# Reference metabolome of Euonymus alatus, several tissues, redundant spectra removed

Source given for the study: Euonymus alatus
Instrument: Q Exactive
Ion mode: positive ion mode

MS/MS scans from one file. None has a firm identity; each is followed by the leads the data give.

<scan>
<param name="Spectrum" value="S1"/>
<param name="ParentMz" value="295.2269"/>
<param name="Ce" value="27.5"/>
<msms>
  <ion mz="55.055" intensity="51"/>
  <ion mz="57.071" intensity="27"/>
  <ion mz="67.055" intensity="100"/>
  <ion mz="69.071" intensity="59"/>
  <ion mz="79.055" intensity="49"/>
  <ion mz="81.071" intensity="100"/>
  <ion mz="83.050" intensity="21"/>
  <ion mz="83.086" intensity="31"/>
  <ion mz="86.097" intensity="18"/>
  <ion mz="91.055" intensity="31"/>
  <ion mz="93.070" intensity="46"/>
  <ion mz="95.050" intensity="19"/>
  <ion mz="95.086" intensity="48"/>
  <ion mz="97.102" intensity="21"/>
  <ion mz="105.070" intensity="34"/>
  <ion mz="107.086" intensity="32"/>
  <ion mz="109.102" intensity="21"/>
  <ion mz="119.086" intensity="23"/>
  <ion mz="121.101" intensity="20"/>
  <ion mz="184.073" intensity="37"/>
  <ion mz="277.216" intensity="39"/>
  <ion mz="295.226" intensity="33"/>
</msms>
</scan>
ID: Precursor loses H2O to 277.216. Small ions: 121.101 C9H13+, 119.086 C9H11+, 109.102 C8H13+, 107.086 C8H11+, 105.070 C8H9+, 97.102 C7H13+, 95.086 C7H11+, 95.050 C6H7O+, 93.070 C7H9+, 91.055 C7H7+, 86.097 C5H12N+, 83.086 C6H11+, 83.050 C5H7O+, 81.071 C6H9+, 79.055 C6H7+, 69.071 C5H9+, 67.055 C5H7+. Possible markers: 91.055 (benzyl or tropylium).

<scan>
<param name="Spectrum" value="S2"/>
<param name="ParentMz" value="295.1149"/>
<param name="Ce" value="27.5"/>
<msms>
  <ion mz="94.041" intensity="3"/>
  <ion mz="150.078" intensity="100" label="C6H8N5+"/>
</msms>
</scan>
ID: Likely formula C11H14N6O4 ([M+H]+, ion C11H15N6O4+). Likely class: Purine nucleosides.
Chance of each structure for C11H14N6O4 [M+H]+: CNc1ncnc2c1ncn2C1OC(C(N)=O)C(O)C1O (0.27); CNc1ncnc2c1ncn2C1OC(CN=O)C(O)C1O (in silico) (0.03); not listed (0.70)

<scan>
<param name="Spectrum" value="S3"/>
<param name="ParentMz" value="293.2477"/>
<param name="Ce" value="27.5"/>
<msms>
  <ion mz="55.055" intensity="11" label="C4H7+"/>
  <ion mz="57.071" intensity="7" label="C4H9+"/>
  <ion mz="67.055" intensity="83" label="C5H7+"/>
  <ion mz="69.071" intensity="11" label="C5H9+"/>
  <ion mz="79.055" intensity="14" label="C6H7+"/>
  <ion mz="81.071" intensity="100" label="C6H9+"/>
  <ion mz="83.086" intensity="5" label="C6H11+"/>
  <ion mz="91.055" intensity="8" label="C7H7+"/>
  <ion mz="93.070" intensity="12" label="C7H9+"/>
  <ion mz="95.086" intensity="62" label="C7H11+"/>
  <ion mz="105.070" intensity="6" label="C8H9+"/>
  <ion mz="107.086" intensity="12" label="C8H11+"/>
  <ion mz="109.102" intensity="34" label="C8H13+"/>
  <ion mz="121.102" intensity="8" label="C9H13+"/>
  <ion mz="123.117" intensity="20" label="C9H15+"/>
  <ion mz="131.086" intensity="5" label="C10H11+"/>
  <ion mz="135.117" intensity="5" label="C10H15+"/>
  <ion mz="137.132" intensity="10" label="C10H17+"/>
  <ion mz="209.118" intensity="7"/>
  <ion mz="237.112" intensity="10"/>
  <ion mz="261.222" intensity="6" label="C18H29O+"/>
  <ion mz="293.249" intensity="23" label="precursor"/>
</msms>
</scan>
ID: A weak lead: FA 18:3 methyl ester, C19H32O2, [M+H]+.

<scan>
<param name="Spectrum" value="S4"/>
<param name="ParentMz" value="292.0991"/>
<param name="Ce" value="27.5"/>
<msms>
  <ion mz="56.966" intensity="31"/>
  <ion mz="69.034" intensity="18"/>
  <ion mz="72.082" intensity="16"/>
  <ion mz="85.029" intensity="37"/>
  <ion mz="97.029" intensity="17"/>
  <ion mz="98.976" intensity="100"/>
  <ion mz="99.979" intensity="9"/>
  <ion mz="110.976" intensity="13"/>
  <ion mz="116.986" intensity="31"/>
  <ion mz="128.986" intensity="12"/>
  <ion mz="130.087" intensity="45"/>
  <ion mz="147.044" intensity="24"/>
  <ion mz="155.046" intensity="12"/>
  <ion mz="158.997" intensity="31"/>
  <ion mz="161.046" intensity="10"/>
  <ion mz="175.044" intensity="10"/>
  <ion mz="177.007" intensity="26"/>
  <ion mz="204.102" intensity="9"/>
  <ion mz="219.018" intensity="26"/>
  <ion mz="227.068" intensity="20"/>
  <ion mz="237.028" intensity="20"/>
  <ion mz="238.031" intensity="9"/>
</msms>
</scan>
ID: Small ions: 130.087 C6H12NO2+, 97.029 C5H5O2+, 85.029 C4H5O2+.

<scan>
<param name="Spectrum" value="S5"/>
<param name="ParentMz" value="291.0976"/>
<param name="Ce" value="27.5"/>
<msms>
  <ion mz="115.055" intensity="6" label="C9H7+"/>
  <ion mz="118.066" intensity="13" label="C8H8N+"/>
  <ion mz="130.065" intensity="100" label="C9H8N+"/>
  <ion mz="132.081" intensity="39" label="C9H10N+"/>
  <ion mz="142.065" intensity="12" label="C10H8N+"/>
  <ion mz="144.081" intensity="6" label="C10H10N+"/>
  <ion mz="146.060" intensity="19" label="C9H8NO+"/>
  <ion mz="157.076" intensity="7" label="C10H9N2+"/>
  <ion mz="158.084" intensity="6"/>
  <ion mz="159.092" intensity="85" label="C10H11N2+"/>
  <ion mz="160.076" intensity="6" label="C10H10NO+"/>
  <ion mz="170.060" intensity="39" label="C11H8NO+"/>
  <ion mz="183.091" intensity="4" label="C12H11N2+"/>
  <ion mz="184.076" intensity="17" label="C12H10NO+"/>
  <ion mz="185.071" intensity="46" label="C11H9N2O+"/>
  <ion mz="187.086" intensity="5" label="C11H11N2O+"/>
  <ion mz="188.071" intensity="44" label="C11H10NO2+"/>
  <ion mz="200.072" intensity="8" label="C12H10NO2+"/>
  <ion mz="201.103" intensity="18" label="C12H13N2O+"/>
  <ion mz="227.082" intensity="43" label="C13H11N2O2+"/>
  <ion mz="245.092" intensity="81" label="C13H13N2O3+"/>
  <ion mz="273.087" intensity="6"/>
</msms>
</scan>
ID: Tentatively Malonyltryptophan, O=C(O)CC(=O)NC(Cc1c[nH]c2ccccc12)C(=O)O (C14H14N2O5, [M+H]+). Likely class: Carboxylic acids and derivatives.
Chance of each structure for C14H14N2O5 [M+H]+: Malonyltryptophan, O=C(O)CC(=O)NC(Cc1c[nH]c2ccccc12)C(=O)O (0.68); not listed (0.32)

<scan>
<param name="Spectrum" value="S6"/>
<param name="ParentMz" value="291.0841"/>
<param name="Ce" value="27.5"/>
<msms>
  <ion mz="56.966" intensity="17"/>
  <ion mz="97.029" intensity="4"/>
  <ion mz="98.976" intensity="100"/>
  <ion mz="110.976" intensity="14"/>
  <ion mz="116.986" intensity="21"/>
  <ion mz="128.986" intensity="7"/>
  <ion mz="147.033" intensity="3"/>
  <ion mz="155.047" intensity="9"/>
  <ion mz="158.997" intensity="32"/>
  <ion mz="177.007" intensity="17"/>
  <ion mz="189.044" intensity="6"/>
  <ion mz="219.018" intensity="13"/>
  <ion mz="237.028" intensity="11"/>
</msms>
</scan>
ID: Likely calcium adduct ion: CaC7H20N2O6Na+.

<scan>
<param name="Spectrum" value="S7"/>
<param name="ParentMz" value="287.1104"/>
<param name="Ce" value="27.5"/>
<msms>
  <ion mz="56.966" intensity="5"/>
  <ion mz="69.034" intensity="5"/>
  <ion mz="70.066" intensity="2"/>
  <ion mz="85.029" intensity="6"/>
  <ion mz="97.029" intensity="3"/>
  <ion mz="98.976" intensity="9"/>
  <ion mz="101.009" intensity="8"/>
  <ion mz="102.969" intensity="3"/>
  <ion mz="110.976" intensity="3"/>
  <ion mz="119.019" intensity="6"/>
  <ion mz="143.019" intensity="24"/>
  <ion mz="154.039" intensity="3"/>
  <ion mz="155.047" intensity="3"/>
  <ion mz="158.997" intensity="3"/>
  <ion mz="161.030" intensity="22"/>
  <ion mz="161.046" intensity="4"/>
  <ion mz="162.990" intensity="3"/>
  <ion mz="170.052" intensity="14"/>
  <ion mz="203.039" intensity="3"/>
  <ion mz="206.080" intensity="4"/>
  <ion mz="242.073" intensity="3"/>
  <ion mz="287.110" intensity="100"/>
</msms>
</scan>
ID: Small ions: 97.029 C5H5O2+, 85.029 C4H5O2+, 70.066 C4H8N+, 69.034 C4H5O+.

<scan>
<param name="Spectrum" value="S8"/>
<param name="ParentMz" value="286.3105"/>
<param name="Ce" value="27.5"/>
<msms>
  <ion mz="57.071" intensity="7" label="C4H9+"/>
  <ion mz="58.066" intensity="1" label="C3H8N+"/>
  <ion mz="62.061" intensity="1"/>
  <ion mz="70.066" intensity="1" label="C4H8N+"/>
  <ion mz="71.086" intensity="4" label="C5H11+"/>
  <ion mz="72.082" intensity="21" label="C4H10N+"/>
  <ion mz="85.102" intensity="1" label="C6H13+"/>
  <ion mz="88.076" intensity="1" label="C4H10NO+"/>
  <ion mz="90.092" intensity="15" label="C4H12NO+"/>
  <ion mz="212.238" intensity="1"/>
  <ion mz="230.248" intensity="4" label="C14H32NO+"/>
  <ion mz="242.285" intensity="1"/>
  <ion mz="286.311" intensity="100" label="precursor"/>
</msms>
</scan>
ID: Likely formula C18H40NO ([M]+, ion C18H40NO+). Likely class: Organonitrogen compounds.
Chance of each structure for C18H40NO [M]+: 2-hydroxyethyl-dimethyl-tetradecylazanium, CCCCCCCCCCCCCC[N+](C)(C)CCO (0.48); not listed (0.52)
